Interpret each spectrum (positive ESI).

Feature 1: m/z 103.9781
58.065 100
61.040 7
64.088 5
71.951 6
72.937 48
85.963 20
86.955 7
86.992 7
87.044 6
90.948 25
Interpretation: No confident match or formula. Eluted at 3.5 min.

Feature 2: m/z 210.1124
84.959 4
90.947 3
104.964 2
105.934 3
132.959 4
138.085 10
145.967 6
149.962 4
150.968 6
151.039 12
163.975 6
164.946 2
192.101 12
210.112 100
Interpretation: Best ion formula, uncertain: C11H16NO3+. Eluted at 3.8 min.

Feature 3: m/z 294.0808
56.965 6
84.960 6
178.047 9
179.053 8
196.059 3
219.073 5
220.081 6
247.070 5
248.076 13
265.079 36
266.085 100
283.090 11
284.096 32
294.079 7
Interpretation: Mass differences fit CO to 266.085, CH2O2 to 248.076. Eluted at 4.4 min.

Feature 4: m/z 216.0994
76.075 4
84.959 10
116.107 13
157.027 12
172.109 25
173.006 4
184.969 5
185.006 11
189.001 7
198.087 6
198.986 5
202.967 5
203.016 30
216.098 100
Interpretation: Mass differences fit CO2 to 172.109, C3H9N to 157.027. Eluted at 3.4 min.

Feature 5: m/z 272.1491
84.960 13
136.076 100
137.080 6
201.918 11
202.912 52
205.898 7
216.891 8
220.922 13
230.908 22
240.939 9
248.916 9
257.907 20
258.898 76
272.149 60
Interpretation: Best ion formula, uncertain: C13H22NO5+. The call may need more than this one scan. Some main peaks are unassigned, so the spectrum may be mixed. Eluted at 3.9 min.

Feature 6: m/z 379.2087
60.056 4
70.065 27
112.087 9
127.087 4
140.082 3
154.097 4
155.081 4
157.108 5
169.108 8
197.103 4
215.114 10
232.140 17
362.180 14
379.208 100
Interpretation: [M+H]+ of C17H26N6O4; a weak lead is Arg-Gly-Phe, NC(N)=NCCCC(N)C(=O)NCC(=O)NC(Cc1ccccc1)C(=O)O or something close to it. Class: Polypeptides. Eluted at 3.8 min.
Possible structures for C17H26N6O4 [M+H]+ (probability): Arg-Gly-Phe, NC(N)=NCCCC(N)C(=O)NCC(=O)NC(Cc1ccccc1)C(=O)O, p=0.70; something else, p=0.30
Annotated peaks: 379.208: C17H27N6O4+ precursor; 232.140: C8H18N5O3+; 215.114: C8H15N4O3+; 197.103: C8H13N4O2+; 169.108: C7H13N4O+; 157.108: C6H13N4O+; 155.081: C7H11N2O2+; 154.097: C7H12N3O+; 140.082: C6H10N3O+; 127.087: C6H11N2O+; 112.087: C5H10N3+; 70.065: C4H8N+

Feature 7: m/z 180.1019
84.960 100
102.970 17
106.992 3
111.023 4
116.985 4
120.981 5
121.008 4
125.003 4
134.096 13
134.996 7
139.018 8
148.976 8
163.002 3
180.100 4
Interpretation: Mass differences fit CH2O2 to 134.096. Eluted at 3.6 min.

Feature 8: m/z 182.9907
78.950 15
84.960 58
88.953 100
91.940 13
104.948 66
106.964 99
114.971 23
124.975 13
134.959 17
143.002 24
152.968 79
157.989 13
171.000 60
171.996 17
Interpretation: Reads as inorganic or metal-containing ion. Eluted at 3.8 min.

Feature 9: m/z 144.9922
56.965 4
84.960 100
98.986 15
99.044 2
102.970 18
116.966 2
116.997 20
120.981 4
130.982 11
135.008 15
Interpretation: Reads as inorganic or metal-containing ion. Eluted at 4.1 min.

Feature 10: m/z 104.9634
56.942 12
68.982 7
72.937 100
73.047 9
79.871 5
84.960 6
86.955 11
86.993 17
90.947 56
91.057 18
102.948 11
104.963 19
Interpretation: Probably not a sample metabolite as such: iron adduct ion, FeCH5O2+. Eluted at 3.4 min.

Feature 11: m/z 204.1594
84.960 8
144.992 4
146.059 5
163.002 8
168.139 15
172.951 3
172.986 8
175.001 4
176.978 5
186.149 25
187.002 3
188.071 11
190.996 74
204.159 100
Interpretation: Best ion formula, uncertain: C10H22NO3+. Eluted at 4.5 min.

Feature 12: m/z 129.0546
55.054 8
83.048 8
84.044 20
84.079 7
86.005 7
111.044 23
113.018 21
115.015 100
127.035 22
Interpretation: Best ion formula, uncertain: C6H9O3+. May be an in-source fragment. Some main peaks are unassigned, so the spectrum may be mixed. Eluted at 4.2 min.

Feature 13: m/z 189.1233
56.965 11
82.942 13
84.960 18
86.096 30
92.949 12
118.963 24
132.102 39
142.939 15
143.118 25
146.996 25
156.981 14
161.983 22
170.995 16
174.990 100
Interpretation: Likely formula C8H16N2O3 ([M+H]+, ion C8H17N2O3+). Some main peaks are unassigned, so the spectrum may be mixed. Eluted at 3.8 min.

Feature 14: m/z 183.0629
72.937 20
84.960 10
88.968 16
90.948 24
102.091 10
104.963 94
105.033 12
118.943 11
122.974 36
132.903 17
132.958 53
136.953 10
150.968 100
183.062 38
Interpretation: Best ion formula, uncertain: C7H12NaO4+. This ion alone may not settle the call. Some main peaks are unassigned, so the spectrum may be mixed. Eluted at 3.9 min.

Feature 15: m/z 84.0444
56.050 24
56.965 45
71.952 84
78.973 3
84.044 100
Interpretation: The ion is C4H6NO+. This ion alone may not settle the call. Eluted at 4.0 min.

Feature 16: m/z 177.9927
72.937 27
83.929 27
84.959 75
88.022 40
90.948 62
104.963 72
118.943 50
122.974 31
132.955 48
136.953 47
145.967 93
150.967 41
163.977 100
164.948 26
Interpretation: Reads as inorganic or metal-containing ion. Eluted at 3.8 min.

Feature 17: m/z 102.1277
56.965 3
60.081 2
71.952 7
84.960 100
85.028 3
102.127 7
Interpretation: The ion is C6H16N+. Some main peaks are unassigned, so the spectrum may be mixed. Eluted at 3.4 min.

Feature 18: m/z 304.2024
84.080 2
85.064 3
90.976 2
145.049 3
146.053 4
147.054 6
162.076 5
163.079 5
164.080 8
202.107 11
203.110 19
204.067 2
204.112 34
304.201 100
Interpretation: No confident match or formula. Eluted at 3.7 min.

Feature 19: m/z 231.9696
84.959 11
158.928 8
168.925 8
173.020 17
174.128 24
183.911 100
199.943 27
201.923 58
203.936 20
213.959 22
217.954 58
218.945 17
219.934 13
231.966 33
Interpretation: Reads as inorganic or metal-containing ion. Eluted at 3.2 min.

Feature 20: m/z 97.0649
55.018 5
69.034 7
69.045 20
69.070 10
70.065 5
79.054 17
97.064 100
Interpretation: Mass differences fit H2O to 79.054, CO to 69.070, C2H4 to 69.034, C3H6 to 55.018. Eluted at 3.9 min.

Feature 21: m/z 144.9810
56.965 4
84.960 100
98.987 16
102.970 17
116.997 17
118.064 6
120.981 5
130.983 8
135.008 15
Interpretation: Reads as inorganic or metal-containing ion. Eluted at 4.5 min.

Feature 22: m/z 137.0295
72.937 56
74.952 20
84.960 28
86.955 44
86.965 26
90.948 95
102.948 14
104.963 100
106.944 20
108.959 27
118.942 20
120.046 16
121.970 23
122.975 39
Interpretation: Reads as inorganic or metal-containing ion. Eluted at 4.1 min.

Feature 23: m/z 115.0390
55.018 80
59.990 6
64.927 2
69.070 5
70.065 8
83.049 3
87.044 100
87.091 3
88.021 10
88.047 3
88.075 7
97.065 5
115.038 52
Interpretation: The ion is C5H7O3+. A better scan would help confirm this. Eluted at 3.9 min.
Possible structures for C5H8O4 [M+H-H2O]+ (probability): Glutaric acid, O=C(O)CCCC(=O)O, p=0.30; something else, p=0.70
Annotated peaks: 115.038: C5H7O3+ precursor; 87.044: C4H7O2+ loss of CO; 55.018: C3H3O+ loss of C2H4O2

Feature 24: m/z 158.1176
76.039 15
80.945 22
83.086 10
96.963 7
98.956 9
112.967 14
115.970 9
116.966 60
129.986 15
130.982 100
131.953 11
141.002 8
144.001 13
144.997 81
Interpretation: Best ion formula, uncertain: C8H16NO2+. The call may need more than this one scan. Eluted at 3.6 min.

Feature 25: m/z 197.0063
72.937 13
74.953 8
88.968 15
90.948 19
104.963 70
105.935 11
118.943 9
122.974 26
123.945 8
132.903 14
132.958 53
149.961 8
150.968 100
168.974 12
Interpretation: Reads as inorganic or metal-containing ion. Eluted at 4.3 min.

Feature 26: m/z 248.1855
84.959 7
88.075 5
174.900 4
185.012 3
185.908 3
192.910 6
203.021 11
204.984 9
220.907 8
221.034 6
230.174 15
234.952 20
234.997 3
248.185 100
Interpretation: Mass differences fit H2O to 230.174. Eluted at 4.5 min.

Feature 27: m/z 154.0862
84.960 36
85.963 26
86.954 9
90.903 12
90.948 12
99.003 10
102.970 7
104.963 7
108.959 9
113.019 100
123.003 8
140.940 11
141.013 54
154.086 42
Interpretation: Best ion formula, uncertain: C8H12NO2+. Some main peaks are unassigned, so the spectrum may be mixed. Eluted at 3.6 min.

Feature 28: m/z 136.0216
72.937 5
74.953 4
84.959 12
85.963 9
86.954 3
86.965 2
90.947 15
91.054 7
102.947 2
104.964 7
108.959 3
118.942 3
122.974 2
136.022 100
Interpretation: Reads as inorganic or metal-containing ion. Eluted at 3.5 min.

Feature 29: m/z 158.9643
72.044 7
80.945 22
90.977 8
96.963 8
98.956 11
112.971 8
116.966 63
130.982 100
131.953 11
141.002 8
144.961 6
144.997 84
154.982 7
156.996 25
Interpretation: Reads as inorganic or metal-containing ion. Eluted at 4.0 min.

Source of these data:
Species: Mus musculus
Mass spectrometer: Q Exactive HF
Sample metadata: material: pancreatic islets
Dataset: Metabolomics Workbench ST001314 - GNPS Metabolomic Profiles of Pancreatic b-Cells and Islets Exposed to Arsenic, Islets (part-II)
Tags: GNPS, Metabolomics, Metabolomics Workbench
